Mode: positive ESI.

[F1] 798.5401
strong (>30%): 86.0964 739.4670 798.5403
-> A weak lead: PC 34:1, C42H82NO8P, [M+K]+.
Peak formulas, by exact mass: 86.0964: C5H12N+; 739.4670: C39H73KO8P+; 798.5403: precursor

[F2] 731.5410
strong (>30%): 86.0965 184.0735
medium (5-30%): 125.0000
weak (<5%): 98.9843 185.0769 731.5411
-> Ion formula C40H77NO8P+; adduct and structure open. Likely class: Glycerophospholipids. What was isolated is the M+1 isotope of that ion.

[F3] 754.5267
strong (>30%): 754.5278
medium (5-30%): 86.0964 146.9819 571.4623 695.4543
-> Ion formula C40H76NNaO8P+; adduct and structure open. Likely class: Glycerophospholipids. What was isolated is the M+2 isotope of that ion.

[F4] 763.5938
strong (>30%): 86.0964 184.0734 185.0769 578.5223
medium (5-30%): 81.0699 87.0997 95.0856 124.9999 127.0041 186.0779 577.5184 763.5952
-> Ion formula probably C41H84N2O8P+.
Peak formulas, by exact mass: 81.0699: C6H9+; 86.0964: C5H12N+; 95.0856: C7H11+; 124.9999: C2H6O4P+; 184.0734: C5H15NO4P+; 577.5184: C37H69O4+; 763.5952: precursor

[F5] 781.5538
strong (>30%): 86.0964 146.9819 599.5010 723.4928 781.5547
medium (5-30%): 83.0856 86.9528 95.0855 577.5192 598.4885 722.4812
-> Precursor loses C3H9N to 722.4812. Low-mass fragments fit 95.0855 C7H11+, 86.0964 C5H12N+, 83.0856 C6H11+. Often a marker: 86.0964 (leucine or isoleucine immonium); isomers are possible.

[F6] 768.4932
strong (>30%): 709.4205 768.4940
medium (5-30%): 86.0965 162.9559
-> Ion formula probably C40H76KNO8P+. Likely class: Glycerophospholipids. This ion alone may not settle the call.
Peak formulas, by exact mass: 86.0965: C5H12N+; 162.9559: C2H5KO4P+; 709.4205: C37H67KO8P+; 768.4940: precursor

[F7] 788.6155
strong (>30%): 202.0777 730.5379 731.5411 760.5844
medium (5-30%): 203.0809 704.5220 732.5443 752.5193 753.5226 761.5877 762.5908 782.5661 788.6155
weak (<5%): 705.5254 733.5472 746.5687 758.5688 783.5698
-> Lipid PC 36:1 (C44H86NO8P, [M+H]+); chains and positions are not fixed. A better scan would help confirm this.
Peak formulas, by exact mass: 704.5220: C38H75NO8P+; 730.5379: C40H77NO8P+; 760.5844: C42H83NO8P+; 788.6155: precursor

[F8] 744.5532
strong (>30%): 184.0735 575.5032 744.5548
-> C41H79NO8P+; most likely C41H78NO8P as [M+H]+. No structure assigned. Likely class: Glycerophospholipids.
Peak formulas, by exact mass: 184.0735: C5H15NO4P+; 575.5032: C37H67O4+; 744.5548: precursor

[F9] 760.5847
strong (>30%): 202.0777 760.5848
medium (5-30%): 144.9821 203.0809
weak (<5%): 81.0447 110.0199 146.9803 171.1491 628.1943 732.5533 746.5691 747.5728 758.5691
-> C42H83NO8P+; most likely C42H82NO8P as [M+H]+. No structure assigned. Likely class: Glycerophospholipids. A better scan would help confirm this.
Peak formulas, by exact mass: 746.5691: C41H81NO8P+; 760.5848: precursor

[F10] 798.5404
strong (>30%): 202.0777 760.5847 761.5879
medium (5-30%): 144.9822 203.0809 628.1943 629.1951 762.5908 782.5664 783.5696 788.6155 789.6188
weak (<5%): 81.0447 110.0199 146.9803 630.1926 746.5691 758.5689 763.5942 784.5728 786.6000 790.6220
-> Ion formula probably C42H82KNO8P+. This ion alone may not settle the call. Much of the strong signal is not assigned to this ion.

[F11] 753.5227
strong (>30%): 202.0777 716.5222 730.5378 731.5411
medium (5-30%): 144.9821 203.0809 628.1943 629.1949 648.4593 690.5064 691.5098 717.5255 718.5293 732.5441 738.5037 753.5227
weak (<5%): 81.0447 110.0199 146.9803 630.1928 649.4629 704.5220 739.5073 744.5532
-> Lipid PC 32:2 (C40H76NO8P, [M+Na]+); chains and positions are not fixed. What was isolated is the M+1 isotope of that ion.

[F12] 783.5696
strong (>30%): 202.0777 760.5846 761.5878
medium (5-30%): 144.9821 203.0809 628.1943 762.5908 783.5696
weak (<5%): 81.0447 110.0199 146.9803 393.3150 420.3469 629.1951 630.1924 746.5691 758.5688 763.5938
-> Ion formula probably C42H82NNaO8P+. What was isolated is the M+1 isotope of that ion.

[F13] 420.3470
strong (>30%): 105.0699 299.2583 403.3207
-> Ion formula C26H46NO3+; adduct and structure open.
Peak formulas, by exact mass: 105.0699: C8H9+; 299.2583: C18H35O3+; 403.3207: C26H43O3+

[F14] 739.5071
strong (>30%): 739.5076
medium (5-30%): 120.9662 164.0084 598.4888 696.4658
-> Ion formula probably C39H74NNaO8P+. What was isolated is the M+1 isotope of that ion.

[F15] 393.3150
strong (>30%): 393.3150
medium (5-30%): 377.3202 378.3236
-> Ion formula probably C28H41O+.
